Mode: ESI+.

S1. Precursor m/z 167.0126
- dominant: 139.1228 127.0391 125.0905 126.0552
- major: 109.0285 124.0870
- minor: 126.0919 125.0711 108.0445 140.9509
Formula: undetermined. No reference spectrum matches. RT = 901 s

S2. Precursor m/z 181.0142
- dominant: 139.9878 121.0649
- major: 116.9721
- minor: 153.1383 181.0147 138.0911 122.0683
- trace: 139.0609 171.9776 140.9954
Formula: undetermined. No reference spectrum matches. RT = 902 s

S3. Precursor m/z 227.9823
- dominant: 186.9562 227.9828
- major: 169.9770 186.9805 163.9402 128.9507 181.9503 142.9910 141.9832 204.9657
Reads as inorganic or metal-containing ion. (p = 0.80). RT = 903 s

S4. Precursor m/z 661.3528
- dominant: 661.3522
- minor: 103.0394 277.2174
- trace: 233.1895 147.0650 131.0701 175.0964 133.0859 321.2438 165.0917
By mass alone: 165.0917 C10H13O2+, 103.0394 C4H7O3+. Formula: undetermined. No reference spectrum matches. RT = 904 s

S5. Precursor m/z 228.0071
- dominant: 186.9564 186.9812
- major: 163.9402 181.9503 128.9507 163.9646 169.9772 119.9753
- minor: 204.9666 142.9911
Reads as inorganic or metal-containing ion. (p = 0.80). RT = 904 s

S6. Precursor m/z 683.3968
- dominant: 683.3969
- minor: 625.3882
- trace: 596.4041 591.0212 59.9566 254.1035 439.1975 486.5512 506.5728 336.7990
Composition C34H60NaO12+; not identified further. This ion alone may not settle the call. RT = 906 s

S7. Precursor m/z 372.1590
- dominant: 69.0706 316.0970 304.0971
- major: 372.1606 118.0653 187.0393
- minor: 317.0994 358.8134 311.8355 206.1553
Mass differences fit C4H8 to 316.0970, C5H8 to 304.0971. Tentative formulas, best first: C24H22NO3+, score 0.77; C21H23FNO4+, score 0.14. Under C24H22NO3+: peaks explained: 316.0970 C20H14NO3+, 304.0971 C19H14NO3+, 187.0393 C11H7O3+, 118.0653 C8H8N+, 69.0706 C5H9+. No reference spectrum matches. RT = 906 s

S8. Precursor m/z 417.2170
- dominant: 399.2064 [C26H27N2O2+ loss of H2O]
- minor: 400.2108 417.2171 [precursor] 216.1022 [C13H14NO2+]
- trace: 69.0704 355.2164 59.0499 331.1451 131.9681 305.9644
Ion formula probably C26H29N2O3+. (p = 0.57). RT = 906 s

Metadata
Organisms in the study include: Maribacter ulvicola strain DSM 15366, Algoriphagus sp. PR1, Zobellia uliginosa, Labrenzia sp. 011
Preparation in this study: Cultures in marine broth; SPE extraction eluted with 20, 50 and 100% methanol; analysed by high-resolution ESI LC-MS/MS.
This injection: extract: SPE with methanol steps (20, 50, 100%); medium: marine broth
Study: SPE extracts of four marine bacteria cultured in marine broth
